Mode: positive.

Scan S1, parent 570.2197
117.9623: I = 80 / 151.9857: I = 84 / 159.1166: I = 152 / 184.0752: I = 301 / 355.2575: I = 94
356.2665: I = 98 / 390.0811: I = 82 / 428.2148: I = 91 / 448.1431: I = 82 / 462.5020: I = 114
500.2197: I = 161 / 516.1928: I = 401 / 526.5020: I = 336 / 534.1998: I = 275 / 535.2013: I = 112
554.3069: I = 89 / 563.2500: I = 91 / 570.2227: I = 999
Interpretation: Mass differences fit 2 H2O to 534.1998, 3 H2O to 516.1928. Formula: undetermined. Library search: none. tR 5.8 min.

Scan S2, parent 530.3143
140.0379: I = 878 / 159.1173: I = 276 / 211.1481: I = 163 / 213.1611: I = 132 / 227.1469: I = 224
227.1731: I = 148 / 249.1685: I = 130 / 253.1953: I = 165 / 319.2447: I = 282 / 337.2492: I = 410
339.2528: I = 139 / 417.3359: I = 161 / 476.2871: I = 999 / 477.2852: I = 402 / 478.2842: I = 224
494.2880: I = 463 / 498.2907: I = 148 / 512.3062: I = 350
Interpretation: Likely formula C27H47NO7S ([M+H]+, ion C27H48NO7S+). Class: Steroids and steroid derivatives. (p = 0.83). tR 5.9 min.
Candidates for C27H47NO7S [M+H]+, with the chance of each: CC(CCC(=O)N(C)CCS(=O)(=O)O)C1CCC2C3C(O)CC4CC(O)CCC4(C)C3CC(O)C12C (21%); CC(CCC(=O)NCC(C)S(=O)(=O)O)C1CCC2C3C(O)CC4CC(O)CCC4(C)C3CC(O)C12C (6%); CC(CS(=O)(=O)O)NC(=O)CCC(C)C1CCC2C3C(O)CC4CC(O)CCC4(C)C3CC(O)C12C (3%); other (70%)
Peak assignments: 512.3062: C27H46NO6S+; 498.2907: C26H44NO6S+; 478.2842: C23H44NO7S+; 476.2871: C27H42NO4S+; 319.2447: C24H31+; 253.1953: C19H25+; 249.1685: C16H25S+; 227.1469: C13H23OS+; 211.1481: C16H19+; 159.1173: C12H15+; 140.0379: C3H10NO3S+

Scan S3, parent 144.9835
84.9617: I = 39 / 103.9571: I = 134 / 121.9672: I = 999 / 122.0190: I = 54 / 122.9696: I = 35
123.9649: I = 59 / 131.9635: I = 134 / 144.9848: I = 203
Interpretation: Reads as chromium adduct ion (CrC2H7NO3+). This scan alone may not settle the call. (p = 0.82). tR 5.9 min.

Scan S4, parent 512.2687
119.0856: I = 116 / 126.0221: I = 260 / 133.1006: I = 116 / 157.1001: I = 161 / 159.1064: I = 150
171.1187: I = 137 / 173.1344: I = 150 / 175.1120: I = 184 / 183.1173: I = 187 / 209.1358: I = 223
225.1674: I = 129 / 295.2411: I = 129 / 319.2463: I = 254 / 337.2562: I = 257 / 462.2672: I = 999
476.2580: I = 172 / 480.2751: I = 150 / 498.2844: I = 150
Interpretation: Composition C26H42NO7S+; not identified further. tR 5.9 min.

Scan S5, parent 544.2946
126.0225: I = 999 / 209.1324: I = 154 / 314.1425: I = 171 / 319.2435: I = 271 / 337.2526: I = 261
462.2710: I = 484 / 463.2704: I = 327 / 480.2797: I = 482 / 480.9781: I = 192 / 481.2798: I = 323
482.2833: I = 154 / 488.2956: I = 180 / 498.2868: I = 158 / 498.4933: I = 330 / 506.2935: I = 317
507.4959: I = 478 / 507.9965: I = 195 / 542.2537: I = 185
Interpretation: Ion formula probably C27H46NO8S+. (p = 0.83). tR 5.9 min.
Peak assignments: 481.2798: C26H41O8+; 480.2797: C26H42NO5S+; 463.2704: C26H39O7+; 462.2710: C26H40NO4S+; 337.2526: C24H33O+; 319.2435: C24H31+; 314.1425: C15H24NO4S+; 209.1324: C16H17+; 126.0225: C2H8NO3S+

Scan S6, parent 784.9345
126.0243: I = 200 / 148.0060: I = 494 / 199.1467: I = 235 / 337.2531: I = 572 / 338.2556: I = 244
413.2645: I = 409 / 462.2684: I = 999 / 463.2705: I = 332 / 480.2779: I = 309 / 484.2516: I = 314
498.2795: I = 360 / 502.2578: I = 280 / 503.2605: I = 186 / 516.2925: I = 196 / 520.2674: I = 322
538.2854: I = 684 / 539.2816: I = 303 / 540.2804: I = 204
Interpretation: Formula: undetermined. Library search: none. tR 5.7 min.

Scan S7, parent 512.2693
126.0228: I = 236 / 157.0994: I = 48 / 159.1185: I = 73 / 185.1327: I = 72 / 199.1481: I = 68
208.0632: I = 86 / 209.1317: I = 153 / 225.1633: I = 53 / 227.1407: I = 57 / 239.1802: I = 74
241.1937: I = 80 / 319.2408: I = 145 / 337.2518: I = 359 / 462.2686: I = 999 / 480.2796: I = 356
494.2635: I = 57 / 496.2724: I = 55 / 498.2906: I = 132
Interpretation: Ion formula probably C26H42NO7S+. This scan alone may not settle the call. tR 5.8 min.

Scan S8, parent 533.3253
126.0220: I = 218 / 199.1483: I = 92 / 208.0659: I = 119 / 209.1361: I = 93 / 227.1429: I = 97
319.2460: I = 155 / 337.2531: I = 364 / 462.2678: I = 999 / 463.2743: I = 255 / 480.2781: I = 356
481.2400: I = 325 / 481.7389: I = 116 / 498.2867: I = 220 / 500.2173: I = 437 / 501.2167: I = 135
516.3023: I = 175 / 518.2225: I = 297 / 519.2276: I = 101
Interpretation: [M+NH4]+ of C26H45NO7S; probably Taurocholic acid, CC(CCC(=O)NCCS(=O)(=O)O)C1CCC2C3C(O)CC4CC(O)CCC4(C)C3CC(O)C12C or a near isomer. Class: Steroids and steroid derivatives. (p = 0.81). tR 5.7 min.
Candidates for C26H45NO7S [M+NH4]+, with the chance of each: Taurocholic acid, CC(CCC(=O)NCCS(=O)(=O)O)C1CCC2C3C(O)CC4CC(O)CCC4(C)C3CC(O)C12C (42%); CC(CCC(=O)NCCS(=O)(=O)O)C1CCC2C3(O)CCC4CC(O)CCC4(C)C3CC(O)C12C (9%); CC(CCC(=O)NCCS(=O)(=O)O)C1CCC2C3C(O)CC4CC(O)CCC4(C)C3(O)CCC12C (5%); CC1CC(O)CC2CC(O)C3C(CC(O)C4(C)C(C(C)CCC(=O)NCCS(=O)(=O)O)CCC34)C12 (5%); CC(CCC(=O)NCCS(=O)(=O)O)C1C(O)CC2C3C(O)CC4CC(O)CCC4(C)C3CCC21C (4%); other (35%)
Peak assignments: 516.3023: C26H46NO7S+; 480.2781: C26H42NO5S+; 463.2743: C23H43O7S+; 319.2460: C21H35S+; 209.1361: C13H21S+; 208.0659: C7H14NO4S+; 199.1483: C15H19+

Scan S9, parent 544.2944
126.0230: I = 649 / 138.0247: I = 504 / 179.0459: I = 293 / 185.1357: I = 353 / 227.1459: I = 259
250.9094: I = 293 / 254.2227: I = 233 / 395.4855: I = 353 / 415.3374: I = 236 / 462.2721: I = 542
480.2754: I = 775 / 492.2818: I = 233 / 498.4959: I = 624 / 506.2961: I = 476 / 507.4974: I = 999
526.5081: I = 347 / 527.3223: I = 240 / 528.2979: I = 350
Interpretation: Composition C27H46NO8S+; not identified further. This scan alone may not settle the call. tR 5.9 min.

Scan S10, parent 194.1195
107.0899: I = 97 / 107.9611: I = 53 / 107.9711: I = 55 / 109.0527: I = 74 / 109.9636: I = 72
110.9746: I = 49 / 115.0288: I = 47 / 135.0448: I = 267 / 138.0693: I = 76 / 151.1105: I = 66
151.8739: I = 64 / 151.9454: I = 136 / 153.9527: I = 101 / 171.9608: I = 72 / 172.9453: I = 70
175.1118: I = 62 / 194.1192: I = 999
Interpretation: Reads as inorganic or metal-containing ion. This scan alone may not settle the call. (p = 0.77). tR 5.8 min.

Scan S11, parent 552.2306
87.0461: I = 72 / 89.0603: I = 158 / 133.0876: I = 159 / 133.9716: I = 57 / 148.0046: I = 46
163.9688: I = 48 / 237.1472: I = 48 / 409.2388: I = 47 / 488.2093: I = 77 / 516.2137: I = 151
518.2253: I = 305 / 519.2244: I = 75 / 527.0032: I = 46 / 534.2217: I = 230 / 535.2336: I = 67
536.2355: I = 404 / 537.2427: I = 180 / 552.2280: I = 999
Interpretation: Mass differences fit H2O to 534.2217, 2 H2O to 516.2137. Fragments with one fitting formula: 133.0876 C6H13O3+, 89.0603 C4H9O2+. Often a marker: 133.0876 (polyethylene glycol unit), 89.0603 (polyethylene glycol unit); isomers are possible. Formula: undetermined. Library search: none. tR 5.4 min.

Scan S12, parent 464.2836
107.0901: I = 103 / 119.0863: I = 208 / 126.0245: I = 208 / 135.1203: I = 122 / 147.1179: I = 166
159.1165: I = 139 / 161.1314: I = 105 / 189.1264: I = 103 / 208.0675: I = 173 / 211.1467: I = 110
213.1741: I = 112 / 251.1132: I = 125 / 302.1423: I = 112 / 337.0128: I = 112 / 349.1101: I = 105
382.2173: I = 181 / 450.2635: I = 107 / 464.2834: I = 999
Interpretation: Composition C26H42NO4S+; not identified further. This scan alone may not settle the call. tR 5.4 min.

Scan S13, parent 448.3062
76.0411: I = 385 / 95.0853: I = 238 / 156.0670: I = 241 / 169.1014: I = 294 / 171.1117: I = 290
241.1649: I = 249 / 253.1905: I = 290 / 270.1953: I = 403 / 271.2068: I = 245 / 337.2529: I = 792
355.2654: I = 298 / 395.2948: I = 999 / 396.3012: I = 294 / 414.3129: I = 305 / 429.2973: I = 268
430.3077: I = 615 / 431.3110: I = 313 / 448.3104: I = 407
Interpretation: Ion formula probably C26H42NO5+. tR 5.7 min.

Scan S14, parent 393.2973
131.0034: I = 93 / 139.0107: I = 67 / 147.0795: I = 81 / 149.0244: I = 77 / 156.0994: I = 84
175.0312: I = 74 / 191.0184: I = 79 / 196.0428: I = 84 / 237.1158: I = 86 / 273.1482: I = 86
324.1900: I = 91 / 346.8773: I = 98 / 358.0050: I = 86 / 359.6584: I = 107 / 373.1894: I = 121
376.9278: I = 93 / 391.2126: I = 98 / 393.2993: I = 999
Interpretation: Ion formula probably C22H42NaO4+. This ion alone may not settle the call. tR 5.8 min.

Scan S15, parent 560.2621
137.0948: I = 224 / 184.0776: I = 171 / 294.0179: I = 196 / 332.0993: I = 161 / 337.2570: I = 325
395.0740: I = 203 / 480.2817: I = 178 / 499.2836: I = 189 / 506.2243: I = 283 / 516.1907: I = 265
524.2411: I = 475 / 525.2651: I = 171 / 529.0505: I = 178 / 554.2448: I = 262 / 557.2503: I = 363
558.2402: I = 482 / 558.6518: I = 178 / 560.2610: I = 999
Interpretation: Formula: undetermined. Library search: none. tR 5.8 min.

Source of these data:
Organism: Mus musculus
Acquired on: maXis 4G
Preparation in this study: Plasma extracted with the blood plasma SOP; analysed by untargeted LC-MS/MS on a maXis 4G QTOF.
Group: germ-free mouse
Study: Nobel twin study blood plasma
Tags: blood, serum, twins, NAFLD, Cirrhosis
MassIVE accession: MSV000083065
